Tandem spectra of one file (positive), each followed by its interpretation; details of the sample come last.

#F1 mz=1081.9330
1081.935 / 89.7 (C64H125N2O10+ (precursor)); 1064.902 / 53.9 (C64H122NO10+ loss of NH3); 1063.920 / 10.9 (C64H123N2O9+ loss of H2O); 1046.899 / 100.0 (C64H120NO9+ loss of H2O + NH3); 1005.885 / 6.8 (C61H117N2O8+ loss of C3H8O2); 884.847 / 3.2; 630.622 / 3.0; 620.592 / 5.8; 602.586 / 7.7 (C40H76NO2+)
Call: Likely formula C64H121NO10 ([M+NH4]+, ion C64H125N2O10+). Confidence 0.97. Observed at 590 s.
Ranked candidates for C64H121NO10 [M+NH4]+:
  CCCCCCCCCCCCCC=CC(O)C(COC1OC(CO)C(O)C(O)C1O)NC(=O)CCCCCCCCCC=CCCCCCCCCCCCCCCOC(=O)CCCCCCCCCCCCC 9%
  CCCCCCC=CCCCCCCCCCC(=O)OC1C(OCC(NC(=O)C(O)CCCCCCCCCCCCCCCCCCCC)C(O)C=CCCCCCCCCCCCCC)OC(CO)C(O)C1O 5%
  CCCCCCCCC=CCCCCCCCC(=O)OCCCCCCCCCCCCCCCCCCCCCCCCCC(=O)NC(COC1OC(CO)C(O)C(O)C1O)C(O)C=CCCCCCCCCC 4%
  CCCCCCCCC=CCCCCCCCC(=O)OCCCCCCCCCCCCCCCCCCCCCC(=O)NC(COC1OC(CO)C(O)C(O)C1O)C(O)C=CCCCCCCCCCCCCC (in silico) 4%
  CCCCCCCCC=CCCCCCCCC(=O)OCCCCCCCCCCCCCCCCCCCCCCCC(=O)NC(COC1OC(CO)C(O)C(O)C1O)C(O)C=CCCCCCCCCCCC (in silico) 3%
  something else 75%

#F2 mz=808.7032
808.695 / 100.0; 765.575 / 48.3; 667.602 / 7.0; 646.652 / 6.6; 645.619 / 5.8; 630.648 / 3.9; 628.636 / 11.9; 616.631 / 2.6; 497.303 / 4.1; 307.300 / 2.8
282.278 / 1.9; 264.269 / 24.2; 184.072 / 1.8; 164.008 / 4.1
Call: Ion formula probably C49H94NO7+. Observed at 517 s.

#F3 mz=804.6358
786.662 / 100.0; 785.662 / 4.6; 784.664 / 7.5; 663.571 / 20.4; 642.622 / 4.6 (C43H80NO2+); 624.610 / 15.2; 623.608 / 9.1; 622.609 / 11.2 (C40H80NO3+); 621.605 / 3.6; 606.602 / 12.5
605.596 / 8.0; 604.591 / 11.0; 508.284 / 5.2; 420.324 / 34.9; 385.274 / 66.6; 322.348 / 3.1; 266.277 / 4.1; 265.270 / 6.6; 264.270 / 5.5 (C18H34N+); 184.074 / 6.1
Call: Ion formula probably C46H87NNaO8+. This ion alone may not settle the call. Confidence 0.77. Observed at 462 s.

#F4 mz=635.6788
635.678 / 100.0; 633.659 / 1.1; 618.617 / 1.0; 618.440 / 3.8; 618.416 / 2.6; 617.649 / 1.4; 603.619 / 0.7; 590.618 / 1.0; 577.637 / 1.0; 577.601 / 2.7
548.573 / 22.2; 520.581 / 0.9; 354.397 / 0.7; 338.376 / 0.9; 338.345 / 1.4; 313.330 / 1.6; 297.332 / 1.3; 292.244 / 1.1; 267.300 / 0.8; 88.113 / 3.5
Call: Fragments with one fitting formula: 88.113 C5H14N+. Candidate ion formulas, none certain: C42H87N2O+ (49% of fragment height). Observed at 563 s.

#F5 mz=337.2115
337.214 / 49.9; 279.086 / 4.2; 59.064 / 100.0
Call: Ion formula probably C18H29N2O4+. Some main peaks are unassigned, so the spectrum may be mixed. Observed at 450 s.

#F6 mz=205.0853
169.969 / 4.5; 163.968 / 12.3; 149.023 / 100.0 (C8H5O3+ loss of C4H8); 121.028 / 6.7 (C7H5O2+ loss of C5H8O); 93.033 / 7.5 (C6H5O+)
Call: Likely Monobutyl phthalate, CCCCOC(=O)c1ccccc1C(=O)O or a close isomer (C12H14O4, [M+H-H2O]+). Class: Benzene and substituted derivatives. Confidence 0.83. Observed at 568 s.
Ranked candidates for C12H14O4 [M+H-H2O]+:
  Monobutyl phthalate, CCCCOC(=O)c1ccccc1C(=O)O 40%
  something else 60%

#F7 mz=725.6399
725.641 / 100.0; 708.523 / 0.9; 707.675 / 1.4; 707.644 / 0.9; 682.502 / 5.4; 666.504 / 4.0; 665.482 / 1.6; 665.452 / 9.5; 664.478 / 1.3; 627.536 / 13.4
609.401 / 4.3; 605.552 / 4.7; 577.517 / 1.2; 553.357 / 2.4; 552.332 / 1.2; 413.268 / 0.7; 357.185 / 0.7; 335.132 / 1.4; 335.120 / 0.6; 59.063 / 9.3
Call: The ion is C43H85N2O6+. This ion alone may not settle the call. Observed at 550 s.

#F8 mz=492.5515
492.551 / 100.0 (C34H70N+ (precursor)); 391.286 / 0.7; 268.304 / 0.5; 102.129 / 15.1 (C6H16N+)
Call: Ion formula probably C34H70N+. Class: Organonitrogen compounds. Confidence 0.90. Observed at 580 s.
Ranked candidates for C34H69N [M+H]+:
  CCCCCCCCCC(CCCCCCCC1CC1CCCCCCCC)N(C)CCC(C)C 11%
  something else 89%

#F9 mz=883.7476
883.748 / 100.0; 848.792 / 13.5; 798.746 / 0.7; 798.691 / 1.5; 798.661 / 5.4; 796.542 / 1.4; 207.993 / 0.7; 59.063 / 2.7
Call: The ion is C55H99N2O6+. This ion alone may not settle the call. Observed at 586 s.

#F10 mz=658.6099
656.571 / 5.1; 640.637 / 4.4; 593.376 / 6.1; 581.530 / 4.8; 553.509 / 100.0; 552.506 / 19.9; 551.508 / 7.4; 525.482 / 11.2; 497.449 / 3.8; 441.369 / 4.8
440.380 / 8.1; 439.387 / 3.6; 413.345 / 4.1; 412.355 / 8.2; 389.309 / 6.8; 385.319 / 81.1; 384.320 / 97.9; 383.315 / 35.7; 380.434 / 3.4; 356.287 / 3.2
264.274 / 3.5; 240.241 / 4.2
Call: The ion is C41H81NNaO3+. This ion alone may not settle the call. Observed at 525 s.

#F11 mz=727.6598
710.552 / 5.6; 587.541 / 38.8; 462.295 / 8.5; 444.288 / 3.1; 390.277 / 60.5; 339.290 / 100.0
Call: Candidate ion formulas, none certain: C48H87O4+ (74% of fragment height). If right, neutral C48H86O4, [M+H]+. If C48H87O4+: main product ions: 587.541 C39H71O3+, 339.290 C21H39O3+. Observed at 437 s.

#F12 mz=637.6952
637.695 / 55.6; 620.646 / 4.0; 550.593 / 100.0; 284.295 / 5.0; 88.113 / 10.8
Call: Reads as inorganic or metal-containing ion. Confidence 0.80. Observed at 545 s.

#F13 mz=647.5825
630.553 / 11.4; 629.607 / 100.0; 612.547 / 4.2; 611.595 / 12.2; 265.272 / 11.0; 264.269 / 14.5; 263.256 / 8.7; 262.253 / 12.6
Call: Ion formula probably C41H76NO4+. The selected precursor is its M+1 isotope peak. Observed at 486 s.

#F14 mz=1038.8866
1038.871 / 100.0; 1020.879 / 90.9 (C62H118NO9+ loss of H2O); 640.625 / 5.2 (C40H82NO4+); 638.607 / 7.6 (C40H80NO4+); 622.612 / 2.7; 620.595 / 15.8 (C40H78NO3+); 612.593 / 3.6; 602.586 / 10.5 (C40H76NO2+); 577.518 / 10.2 (C37H69O4+); 339.289 / 4.8 (C21H39O3+)
313.272 / 4.7 (C19H37O3+); 264.267 / 3.5
Call: Likely formula C62H119NO10 ([M+H]+, ion C62H120NO10+). Class: Sphingolipids. Confidence 0.96. Observed at 582 s.
Ranked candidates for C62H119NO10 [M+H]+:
  CCCCCCCCCCCCCC=CC(O)C(COC1OC(CO)C(O)C(O)C1OC(=O)CCCCCCCCCCCCCCC)NC(=O)C(O)CCCCCCCCCCCCCCCCCCCC 8%
  CCCCCCCCCCCC=CC(O)C(COC1OC(CO)C(O)C(O)C1OC(=O)CCCCCCCCCCCCCCC)NC(=O)C(O)CCCCCCCCCCCCCCCCCCCCCC 5%
  something else 87%

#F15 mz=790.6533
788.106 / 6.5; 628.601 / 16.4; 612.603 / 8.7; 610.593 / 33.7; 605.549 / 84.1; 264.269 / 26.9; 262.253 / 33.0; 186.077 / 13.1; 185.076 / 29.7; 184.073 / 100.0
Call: Losses from the precursor: C6H10O5 to 628.601, C6H12O6 to 610.593. Observed at 451 s.

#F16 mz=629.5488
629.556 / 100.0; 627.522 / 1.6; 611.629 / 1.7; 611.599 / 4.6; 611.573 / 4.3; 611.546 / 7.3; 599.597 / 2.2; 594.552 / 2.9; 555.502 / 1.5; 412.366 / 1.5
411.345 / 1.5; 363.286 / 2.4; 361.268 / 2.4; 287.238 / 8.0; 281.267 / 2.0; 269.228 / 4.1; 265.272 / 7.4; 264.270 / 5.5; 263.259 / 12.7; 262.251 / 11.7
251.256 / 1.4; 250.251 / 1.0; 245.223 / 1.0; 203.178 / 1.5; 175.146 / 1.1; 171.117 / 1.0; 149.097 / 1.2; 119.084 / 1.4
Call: Fragments with one fitting formula: 171.117 C13H15+, 149.097 C10H13O+. Observed at 489 s.

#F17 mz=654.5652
654.565 / 98.4 (C39H76NO6+ (precursor)); 636.648 / 100.0; 635.644 / 3.0; 618.630 / 7.7; 605.543 / 3.3; 577.523 / 4.5 (C37H69O4+ loss of C2H7NO2); 549.488 / 51.5 (C35H65O4+); 409.326 / 6.9; 395.358 / 3.1; 383.316 / 28.1 (C23H43O4+)
381.298 / 54.3 (C23H41O4+); 355.280 / 7.2
Call: The ion is C39H76NO6+. Class: Glycerolipids. Confidence 0.93. Observed at 506 s.

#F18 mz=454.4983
454.499 / 100.0 (C30H64NO+ (precursor)); 413.267 / 3.1; 410.471 / 1.2 (C28H60N+ loss of C2H4O); 300.326 / 19.9 (C19H42NO+); 284.331 / 8.2 (C19H42N+); 283.324 / 2.4; 282.316 / 14.8 (C19H40N+)
Call: Likely formula C30H64NO ([M]+, ion C30H64NO+). Confidence 0.78. Observed at 577 s.

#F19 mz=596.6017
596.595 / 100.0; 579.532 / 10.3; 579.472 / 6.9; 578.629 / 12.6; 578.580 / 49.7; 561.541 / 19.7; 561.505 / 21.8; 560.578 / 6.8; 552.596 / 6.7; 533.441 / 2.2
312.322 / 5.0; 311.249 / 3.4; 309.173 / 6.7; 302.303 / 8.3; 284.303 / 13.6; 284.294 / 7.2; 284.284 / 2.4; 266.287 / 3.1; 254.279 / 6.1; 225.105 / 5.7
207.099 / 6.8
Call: Ion formula probably C38H78NO3+. This ion alone may not settle the call. Observed at 491 s.

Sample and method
Species: Mus musculus
Study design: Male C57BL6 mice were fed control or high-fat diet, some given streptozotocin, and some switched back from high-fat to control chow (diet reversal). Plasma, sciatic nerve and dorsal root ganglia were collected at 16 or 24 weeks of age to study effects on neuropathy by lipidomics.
Material: dorsal root ganglia
Treatment: control diet
Time: 24 weeks of age
Strain: C57BL/6
Dataset: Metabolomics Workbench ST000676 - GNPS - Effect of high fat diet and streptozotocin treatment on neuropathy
